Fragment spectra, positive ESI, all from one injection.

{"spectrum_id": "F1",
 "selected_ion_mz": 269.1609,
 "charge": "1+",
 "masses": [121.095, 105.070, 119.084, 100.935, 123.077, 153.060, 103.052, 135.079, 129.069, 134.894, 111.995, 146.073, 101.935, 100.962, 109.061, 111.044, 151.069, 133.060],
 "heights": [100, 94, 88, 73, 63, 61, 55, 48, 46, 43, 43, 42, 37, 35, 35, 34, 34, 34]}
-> Fragments with one fitting formula: 105.070 C8H9+. Observed at 18.9 min.

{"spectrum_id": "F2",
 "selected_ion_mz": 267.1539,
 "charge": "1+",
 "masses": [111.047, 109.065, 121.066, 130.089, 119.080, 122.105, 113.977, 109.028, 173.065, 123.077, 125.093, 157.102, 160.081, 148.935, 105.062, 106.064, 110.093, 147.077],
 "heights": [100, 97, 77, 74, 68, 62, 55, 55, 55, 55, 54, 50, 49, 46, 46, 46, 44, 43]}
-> Unassigned. Observed at 19.6 min.

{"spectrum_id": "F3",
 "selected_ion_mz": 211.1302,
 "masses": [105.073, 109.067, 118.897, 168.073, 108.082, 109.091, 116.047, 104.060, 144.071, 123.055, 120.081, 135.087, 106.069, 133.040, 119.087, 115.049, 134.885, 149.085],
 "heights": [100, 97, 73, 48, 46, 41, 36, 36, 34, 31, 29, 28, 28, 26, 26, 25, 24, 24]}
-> Not annotated. Observed at 19.8 min.

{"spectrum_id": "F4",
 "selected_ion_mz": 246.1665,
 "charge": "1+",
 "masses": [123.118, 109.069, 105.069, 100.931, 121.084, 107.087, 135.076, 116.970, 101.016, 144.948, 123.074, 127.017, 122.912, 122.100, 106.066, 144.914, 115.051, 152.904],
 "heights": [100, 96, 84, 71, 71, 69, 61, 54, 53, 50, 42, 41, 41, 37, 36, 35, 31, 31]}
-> Fragments with one fitting formula: 123.118 C9H15+. Observed at 18.6 min.

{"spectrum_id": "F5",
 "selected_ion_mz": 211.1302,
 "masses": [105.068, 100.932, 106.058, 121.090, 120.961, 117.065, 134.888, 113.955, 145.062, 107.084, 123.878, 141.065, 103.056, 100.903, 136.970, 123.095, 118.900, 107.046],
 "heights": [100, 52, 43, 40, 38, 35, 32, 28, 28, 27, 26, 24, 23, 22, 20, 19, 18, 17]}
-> Unknown. Observed at 19.2 min.

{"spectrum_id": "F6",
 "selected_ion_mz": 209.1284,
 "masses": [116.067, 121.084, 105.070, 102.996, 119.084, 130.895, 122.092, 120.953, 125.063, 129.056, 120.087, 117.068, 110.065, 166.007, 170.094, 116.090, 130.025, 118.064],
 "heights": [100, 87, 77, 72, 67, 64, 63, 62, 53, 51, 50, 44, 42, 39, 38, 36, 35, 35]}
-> Possibly a dimer of the ion at 105.070. Neutral losses: C3H9NO2 to 118.064. Fragments with one fitting formula: 105.070 C8H9+. Observed at 19.9 min.

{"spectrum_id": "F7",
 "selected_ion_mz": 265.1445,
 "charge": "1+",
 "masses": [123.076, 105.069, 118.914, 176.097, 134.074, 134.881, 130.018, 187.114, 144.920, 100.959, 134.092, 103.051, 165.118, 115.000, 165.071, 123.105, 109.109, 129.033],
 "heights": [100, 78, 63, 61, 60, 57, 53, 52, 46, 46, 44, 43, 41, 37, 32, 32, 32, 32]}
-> Best ion formula, uncertain: C15H21O4+. This scan alone may not settle the call. Much of the strong signal is not assigned to this ion. Observed at 20.1 min.

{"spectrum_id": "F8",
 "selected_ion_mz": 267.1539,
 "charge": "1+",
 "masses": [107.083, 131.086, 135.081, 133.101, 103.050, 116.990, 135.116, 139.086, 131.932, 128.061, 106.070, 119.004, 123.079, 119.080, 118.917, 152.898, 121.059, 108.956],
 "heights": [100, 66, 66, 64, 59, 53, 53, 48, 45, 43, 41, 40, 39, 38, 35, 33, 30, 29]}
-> Fragments with one fitting formula: 133.101 C10H13+, 131.086 C10H11+, 103.050 C3H7N2O2+. Observed at 20.0 min.

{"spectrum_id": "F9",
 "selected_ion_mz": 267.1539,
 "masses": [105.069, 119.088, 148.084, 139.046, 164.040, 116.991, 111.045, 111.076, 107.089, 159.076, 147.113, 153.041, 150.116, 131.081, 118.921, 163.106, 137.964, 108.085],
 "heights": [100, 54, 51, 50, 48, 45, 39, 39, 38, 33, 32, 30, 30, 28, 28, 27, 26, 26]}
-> No confident match or formula. Observed at 19.4 min.

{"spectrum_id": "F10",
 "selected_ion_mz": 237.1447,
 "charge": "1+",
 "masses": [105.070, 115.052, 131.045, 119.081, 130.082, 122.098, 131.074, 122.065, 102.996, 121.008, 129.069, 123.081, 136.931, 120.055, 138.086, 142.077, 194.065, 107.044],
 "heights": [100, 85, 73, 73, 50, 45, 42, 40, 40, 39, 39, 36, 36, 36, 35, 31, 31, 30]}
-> Fragments with one fitting formula: 122.098 C8H12N+. Observed at 19.3 min.

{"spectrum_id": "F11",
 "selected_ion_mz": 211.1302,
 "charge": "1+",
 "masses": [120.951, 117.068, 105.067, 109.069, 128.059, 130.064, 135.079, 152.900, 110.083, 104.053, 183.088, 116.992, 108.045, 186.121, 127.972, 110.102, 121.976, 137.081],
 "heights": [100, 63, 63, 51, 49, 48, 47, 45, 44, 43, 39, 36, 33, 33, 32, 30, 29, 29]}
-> Unassigned. Observed at 19.4 min.

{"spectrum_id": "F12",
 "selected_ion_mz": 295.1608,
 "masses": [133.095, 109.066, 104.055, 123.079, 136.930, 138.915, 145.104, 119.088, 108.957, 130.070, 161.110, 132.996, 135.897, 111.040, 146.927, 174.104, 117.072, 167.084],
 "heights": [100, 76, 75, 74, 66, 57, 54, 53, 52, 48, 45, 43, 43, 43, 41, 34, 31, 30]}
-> Fragments with one fitting formula: 109.066 C7H9O+. Observed at 19.0 min.

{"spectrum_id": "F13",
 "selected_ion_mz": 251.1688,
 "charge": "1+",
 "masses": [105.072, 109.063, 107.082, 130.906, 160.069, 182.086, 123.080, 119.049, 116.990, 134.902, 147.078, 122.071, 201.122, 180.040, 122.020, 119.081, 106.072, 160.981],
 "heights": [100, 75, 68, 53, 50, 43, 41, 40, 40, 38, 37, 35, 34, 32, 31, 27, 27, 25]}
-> No confident match or formula. Observed at 19.8 min.

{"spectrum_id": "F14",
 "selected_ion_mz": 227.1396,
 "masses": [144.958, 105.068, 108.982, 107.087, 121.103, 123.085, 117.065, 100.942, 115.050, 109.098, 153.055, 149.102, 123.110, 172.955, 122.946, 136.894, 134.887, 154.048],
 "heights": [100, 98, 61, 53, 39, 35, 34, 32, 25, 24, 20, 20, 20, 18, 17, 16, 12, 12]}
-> Best ion formula, uncertain: C11H19N2O3+. The call may need more than this one scan. Much of the strong signal is not assigned to this ion. Observed at 18.9 min.

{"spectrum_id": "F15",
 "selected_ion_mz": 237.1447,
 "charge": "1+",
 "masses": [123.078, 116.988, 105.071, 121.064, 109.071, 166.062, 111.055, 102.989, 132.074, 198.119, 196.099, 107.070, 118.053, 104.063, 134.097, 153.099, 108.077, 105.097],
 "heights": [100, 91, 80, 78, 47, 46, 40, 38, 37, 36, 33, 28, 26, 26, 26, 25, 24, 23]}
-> Fragments with one fitting formula: 107.070 C4H11O3+. Observed at 20.5 min.

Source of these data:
Listed for the study as a whole: rat, mouse
Instrument: 6530 QTOF/MS
Preparation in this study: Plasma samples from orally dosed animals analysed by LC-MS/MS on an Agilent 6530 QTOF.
Time: 4 h
Material: plasma
Project: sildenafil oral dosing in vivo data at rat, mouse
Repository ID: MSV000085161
